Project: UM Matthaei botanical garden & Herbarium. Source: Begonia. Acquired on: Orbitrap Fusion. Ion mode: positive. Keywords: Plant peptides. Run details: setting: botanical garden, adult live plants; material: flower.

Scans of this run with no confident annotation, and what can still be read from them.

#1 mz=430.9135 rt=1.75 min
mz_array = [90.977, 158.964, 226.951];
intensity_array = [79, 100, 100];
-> Likely inorganic or metal-containing ion. (p = 0.80)

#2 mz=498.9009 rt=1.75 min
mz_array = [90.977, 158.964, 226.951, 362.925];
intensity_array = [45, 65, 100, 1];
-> Reads as salt cluster ion (C7H3O10F6Na6+). (p = 0.96)

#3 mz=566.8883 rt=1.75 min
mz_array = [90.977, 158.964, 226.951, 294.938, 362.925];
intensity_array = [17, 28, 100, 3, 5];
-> Likely inorganic or metal-containing ion. (p = 0.80)

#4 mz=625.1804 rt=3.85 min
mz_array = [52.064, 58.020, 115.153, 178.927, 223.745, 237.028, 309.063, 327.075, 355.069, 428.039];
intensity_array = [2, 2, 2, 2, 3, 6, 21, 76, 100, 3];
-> Likely siloxane background ion. (p = 0.95)

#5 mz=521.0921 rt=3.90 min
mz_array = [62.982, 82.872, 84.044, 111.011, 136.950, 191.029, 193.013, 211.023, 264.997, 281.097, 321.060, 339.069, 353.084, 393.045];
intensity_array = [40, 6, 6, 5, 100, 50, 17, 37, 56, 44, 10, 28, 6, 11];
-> Composition C23H21O14+; not identified further. A better scan would help confirm this.

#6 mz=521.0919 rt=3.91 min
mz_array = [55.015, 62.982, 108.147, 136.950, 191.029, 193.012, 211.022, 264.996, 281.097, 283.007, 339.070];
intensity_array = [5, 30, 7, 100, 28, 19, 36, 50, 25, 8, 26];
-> Composition C23H21O14+; not identified further. A better scan would help confirm this. Much of the strong signal is not assigned to this ion.

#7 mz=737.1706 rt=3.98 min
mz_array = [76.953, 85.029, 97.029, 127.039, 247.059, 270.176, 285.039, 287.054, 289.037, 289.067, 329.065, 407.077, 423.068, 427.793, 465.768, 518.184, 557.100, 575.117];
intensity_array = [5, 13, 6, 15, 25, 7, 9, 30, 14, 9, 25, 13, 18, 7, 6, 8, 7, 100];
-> Fragment formulas: 575.117 C30H23O12+, 287.054 C15H11O6+, 247.059 C13H11O5+. Tentative composition C36H33O17+. (p = 0.73).
Ranked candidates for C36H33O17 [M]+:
- OCC1OC(Oc2cc3c(O)cc(O)c(C4c5c(O)cc(O)cc5OC(c5ccc(O)c(O)c5)C4O)c3[o+]c2-c2ccc(O)c(O)c2)C(O)C(O)C1O: 0.43
- something else: 0.57

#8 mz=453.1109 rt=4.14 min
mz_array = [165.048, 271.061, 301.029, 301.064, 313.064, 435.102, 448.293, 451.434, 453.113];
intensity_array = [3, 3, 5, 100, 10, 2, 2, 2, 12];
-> Ranked ion formulas (unconfirmed): C23H21N2O6S+, score 0.30.

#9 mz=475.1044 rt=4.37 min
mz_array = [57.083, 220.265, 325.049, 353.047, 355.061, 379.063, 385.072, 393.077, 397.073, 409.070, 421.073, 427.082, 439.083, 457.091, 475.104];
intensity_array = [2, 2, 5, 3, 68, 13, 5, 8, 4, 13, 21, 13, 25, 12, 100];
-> Ranked ion formulas (unconfirmed): C26H19O9+, score 0.71. Neutral losses: 2 H2O to 439.083, 3 H2O to 421.073.

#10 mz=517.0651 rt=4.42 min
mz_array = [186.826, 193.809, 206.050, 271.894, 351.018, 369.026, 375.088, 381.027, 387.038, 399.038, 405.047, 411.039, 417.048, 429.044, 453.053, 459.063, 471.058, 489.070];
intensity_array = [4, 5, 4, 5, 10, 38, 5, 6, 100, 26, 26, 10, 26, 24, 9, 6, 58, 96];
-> Neutral losses: CO to 489.070, CH2O2 to 471.058.

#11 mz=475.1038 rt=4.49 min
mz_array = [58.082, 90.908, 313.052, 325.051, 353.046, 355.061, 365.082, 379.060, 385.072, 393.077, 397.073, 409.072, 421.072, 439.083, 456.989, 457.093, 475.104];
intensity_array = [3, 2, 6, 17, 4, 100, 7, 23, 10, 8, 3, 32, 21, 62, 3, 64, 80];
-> Ranked ion formulas (unconfirmed): C26H19O9+, score 0.49; C14H23N2O16+, score 0.47. Neutral losses: H2O to 457.093, 2 H2O to 439.083, 3 H2O to 421.072.

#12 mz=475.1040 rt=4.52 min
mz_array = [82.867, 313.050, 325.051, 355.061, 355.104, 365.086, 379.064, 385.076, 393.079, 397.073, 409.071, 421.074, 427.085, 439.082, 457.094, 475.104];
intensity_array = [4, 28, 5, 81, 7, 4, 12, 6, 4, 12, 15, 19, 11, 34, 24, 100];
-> Neutral losses: H2O to 457.094, 2 H2O to 439.082, 3 H2O to 421.074, C6H10O5 to 313.050.

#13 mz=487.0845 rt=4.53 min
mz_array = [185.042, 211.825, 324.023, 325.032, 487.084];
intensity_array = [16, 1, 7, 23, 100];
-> Fragments: 325.032 C15H10NaO7+, 185.042 C6H10NaO5+. [M+Na]+ of C21H20O12; a weak lead is Hyperoside, O=c1c(OC2OC(CO)C(O)C(O)C2O)c(-c2ccc(O)c(O)c2)oc2cc(O)cc(O)c12 or something close to it. Likely class: Flavonoids. (p = 0.65).
Ranked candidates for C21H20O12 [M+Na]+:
- Hyperoside, O=c1c(OC2OC(CO)C(O)C(O)C2O)c(-c2ccc(O)c(O)c2)oc2cc(O)cc(O)c12: 0.65
- Isoquercitroside, O=c1c(OC2OC(C(O)CO)C(O)C2O)c(-c2ccc(O)c(O)c2)oc2cc(O)cc(O)c12: 0.08
- something else: 0.27

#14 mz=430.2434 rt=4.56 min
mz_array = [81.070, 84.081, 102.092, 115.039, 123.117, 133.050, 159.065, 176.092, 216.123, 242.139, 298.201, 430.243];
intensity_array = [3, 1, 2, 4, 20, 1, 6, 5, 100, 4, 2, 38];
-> Assigned ions: 216.123 C10H18NO4+, 176.092 C7H14NO4+, 159.065 C7H11O4+, 123.117 C9H15+. Likely COC(=O)CCC(=O)OCCN1C(C)(C)CC(OC(=O)CCC(=O)OC)CC1(C)C (C21H35NO8, [M+H]+). Likely class: Carboxylic acids and derivatives. (p = 0.77).
Ranked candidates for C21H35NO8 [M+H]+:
- COC(=O)CCC(=O)OCCN1C(C)(C)CC(OC(=O)CCC(=O)OC)CC1(C)C: 0.77
- something else: 0.23

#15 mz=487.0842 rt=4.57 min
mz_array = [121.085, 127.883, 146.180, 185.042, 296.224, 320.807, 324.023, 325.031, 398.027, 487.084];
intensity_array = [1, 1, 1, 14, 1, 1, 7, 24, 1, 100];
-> [M+Na]+ of C21H20O12; a weak lead is Hyperoside, O=c1c(OC2OC(CO)C(O)C(O)C2O)c(-c2ccc(O)c(O)c2)oc2cc(O)cc(O)c12 or something close to it. Likely class: Flavonoids. (p = 0.64).
Ranked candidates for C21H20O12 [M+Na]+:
- Hyperoside, O=c1c(OC2OC(CO)C(O)C(O)C2O)c(-c2ccc(O)c(O)c2)oc2cc(O)cc(O)c12: 0.64
- Isoquercitroside, O=c1c(OC2OC(C(O)CO)C(O)C2O)c(-c2ccc(O)c(O)c2)oc2cc(O)cc(O)c12: 0.08
- something else: 0.28

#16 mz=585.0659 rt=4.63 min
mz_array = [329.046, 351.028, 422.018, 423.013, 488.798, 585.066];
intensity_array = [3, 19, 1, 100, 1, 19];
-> Tentative composition C30H17O13+. Another ion of the same compound would help confirm this. (p = 0.54)

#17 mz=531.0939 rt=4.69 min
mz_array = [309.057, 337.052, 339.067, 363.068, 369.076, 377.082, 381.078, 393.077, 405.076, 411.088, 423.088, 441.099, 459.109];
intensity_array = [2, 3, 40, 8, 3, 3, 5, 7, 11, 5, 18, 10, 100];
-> Ranked ion formulas (unconfirmed): C16H23N2O18+, score 0.58. Top candidate: [M+H]+ of C16H22N2O18.

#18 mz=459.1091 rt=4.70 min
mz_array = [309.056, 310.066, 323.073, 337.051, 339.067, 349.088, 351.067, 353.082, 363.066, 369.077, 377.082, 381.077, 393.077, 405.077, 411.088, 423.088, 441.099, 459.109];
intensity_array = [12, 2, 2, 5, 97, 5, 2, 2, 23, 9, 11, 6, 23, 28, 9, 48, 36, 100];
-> Ranked ion formulas (unconfirmed): C26H19O8+, score 0.56; C27H15N4O4+, score 0.34. Assuming C26H19O8+: peaks explained: 441.099 C26H17O7+, 423.088 C26H15O6+, 393.077 C25H13O5+, 377.082 C25H13O4+. Neutral losses: H2O to 441.099, 2 H2O to 423.088, 3 H2O to 405.077.

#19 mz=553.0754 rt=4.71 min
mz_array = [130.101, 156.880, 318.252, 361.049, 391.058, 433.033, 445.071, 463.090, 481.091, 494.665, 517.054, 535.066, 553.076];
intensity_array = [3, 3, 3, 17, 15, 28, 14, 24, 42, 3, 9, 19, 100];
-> Ranked ion formulas (unconfirmed): C23H22O14P+, score 0.54. Top candidate: [M+H]+ of C23H21O14P. Assuming C23H22O14P+: fragment formulas: 535.066 C23H20O13P+, 481.091 C21H22O11P+, 445.071 C21H18O9P+, 433.033 C19H14O10P+, 391.058 C18H16O8P+, 361.049 C17H14O7P+. Neutral losses: H2O to 535.066, 2 H2O to 517.054.

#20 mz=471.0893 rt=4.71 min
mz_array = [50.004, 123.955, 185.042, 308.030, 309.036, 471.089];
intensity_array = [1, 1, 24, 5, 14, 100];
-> [M+Na]+ of C21H20O11; probably Kaempferol-3-O-glucoside, O=c1c(OC2OC(CO)C(O)C(O)C2O)c(-c2ccc(O)cc2)oc2cc(O)cc(O)c12 or a near isomer. Likely class: Flavonoids. (p = 0.81).
Ranked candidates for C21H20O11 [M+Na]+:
- Kaempferol-3-O-glucoside, O=c1c(OC2OC(CO)C(O)C(O)C2O)c(-c2ccc(O)cc2)oc2cc(O)cc(O)c12: 0.81
- kaempferol 3-O-glucofuranoside, O=c1c(OC2OC(C(O)CO)C(O)C2O)c(-c2ccc(O)cc2)oc2cc(O)cc(O)c12: 0.04
- something else: 0.15

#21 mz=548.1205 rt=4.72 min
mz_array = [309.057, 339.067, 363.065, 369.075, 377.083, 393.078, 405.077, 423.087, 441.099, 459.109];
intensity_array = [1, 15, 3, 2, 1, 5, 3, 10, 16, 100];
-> Ranked ion formulas (unconfirmed): C28H22NO11+, score 0.14; C16H26N3O18+, score 0.10.

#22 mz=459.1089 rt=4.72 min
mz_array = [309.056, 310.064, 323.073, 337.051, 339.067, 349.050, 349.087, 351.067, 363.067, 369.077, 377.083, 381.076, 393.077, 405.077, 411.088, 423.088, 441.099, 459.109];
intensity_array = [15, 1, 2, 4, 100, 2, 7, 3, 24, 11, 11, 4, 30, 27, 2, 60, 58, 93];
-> Ranked ion formulas (unconfirmed): C26H19O8+, score 0.67; C14H23N2O15+, score 0.11; C21H24NaO8S+, score 0.09. Neutral losses: H2O to 441.099, 2 H2O to 423.088, 3 H2O to 405.077.

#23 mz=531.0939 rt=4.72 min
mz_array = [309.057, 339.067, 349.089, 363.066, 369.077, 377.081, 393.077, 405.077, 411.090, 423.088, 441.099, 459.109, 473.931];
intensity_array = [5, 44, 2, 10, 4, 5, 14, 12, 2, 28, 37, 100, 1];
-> Ranked ion formulas (unconfirmed): C16H23N2O18+, score 0.52. Top candidate: [M+H]+ of C16H22N2O18. Assuming C16H23N2O18+: fragment formulas: 459.109 C14H23N2O15+, 339.067 C10H15N2O11+.

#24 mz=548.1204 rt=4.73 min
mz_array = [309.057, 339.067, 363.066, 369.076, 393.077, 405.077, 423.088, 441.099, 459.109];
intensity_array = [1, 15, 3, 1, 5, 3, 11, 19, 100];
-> Ranked ion formulas (unconfirmed): C16H26N3O18+, score 0.20; C28H22NO11+, score 0.17.

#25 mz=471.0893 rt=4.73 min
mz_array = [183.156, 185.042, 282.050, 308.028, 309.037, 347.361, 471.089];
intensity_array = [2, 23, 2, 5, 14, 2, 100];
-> [M+Na]+ of C21H20O11; probably Kaempferol-3-O-glucoside, O=c1c(OC2OC(CO)C(O)C(O)C2O)c(-c2ccc(O)cc2)oc2cc(O)cc(O)c12 or a near isomer. Likely class: Flavonoids. (p = 0.80).
Ranked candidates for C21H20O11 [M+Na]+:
- Kaempferol-3-O-glucoside, O=c1c(OC2OC(CO)C(O)C(O)C2O)c(-c2ccc(O)cc2)oc2cc(O)cc(O)c12: 0.80
- kaempferol 3-O-glucofuranoside, O=c1c(OC2OC(C(O)CO)C(O)C2O)c(-c2ccc(O)cc2)oc2cc(O)cc(O)c12: 0.04
- something else: 0.16
